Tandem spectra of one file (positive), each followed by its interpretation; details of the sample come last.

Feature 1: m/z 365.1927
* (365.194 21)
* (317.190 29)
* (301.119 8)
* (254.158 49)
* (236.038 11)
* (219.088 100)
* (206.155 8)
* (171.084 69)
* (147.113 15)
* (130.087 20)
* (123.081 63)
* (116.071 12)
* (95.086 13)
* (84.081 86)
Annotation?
Ion C16H33N2O3S2+, likely [M+H]+ of C16H32N2O3S2; structure open. Likely class: Carboxylic acids and derivatives. Confidence 0.76. Elutes at 642 s.
Possible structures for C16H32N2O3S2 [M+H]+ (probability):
CSCCC(CCCCC(=O)NCCCCC(N)C(=O)O)SC (in silico) 18%
something else 82%

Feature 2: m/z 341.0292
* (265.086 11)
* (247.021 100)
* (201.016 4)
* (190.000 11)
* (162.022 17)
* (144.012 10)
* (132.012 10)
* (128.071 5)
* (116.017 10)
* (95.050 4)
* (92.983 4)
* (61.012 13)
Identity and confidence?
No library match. Ranked ion formulas (unconfirmed): C9H13N2O10S+ (score 0.10, explains 81%). Elutes at 648 s.

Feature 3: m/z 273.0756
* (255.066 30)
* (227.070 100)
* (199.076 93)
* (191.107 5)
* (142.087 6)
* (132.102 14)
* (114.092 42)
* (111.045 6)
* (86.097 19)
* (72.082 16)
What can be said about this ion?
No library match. Ranked ion formulas (unconfirmed): C10H14ClN4O3+ (score 0.18, explains 89%). Neutral losses: H2O to 255.066, CH2O2 to 227.070, C2H2O3 to 199.076. Low-mass fragments fit 111.045 C6H7O2+, 86.097 C5H12N+, 72.082 C4H10N+. Often a marker: 86.097 (leucine or isoleucine immonium); isomers are possible. Elutes at 651 s.

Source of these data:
Source: Mus musculus
Instrument: Q-Exactive
Study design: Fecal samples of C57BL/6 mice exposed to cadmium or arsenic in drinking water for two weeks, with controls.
Method: nanoLC Q-Exactive positive DDA
Material: feces
Strain: C57BL/6
Medium: drinking water
Time: 2 weeks exposure
Dataset: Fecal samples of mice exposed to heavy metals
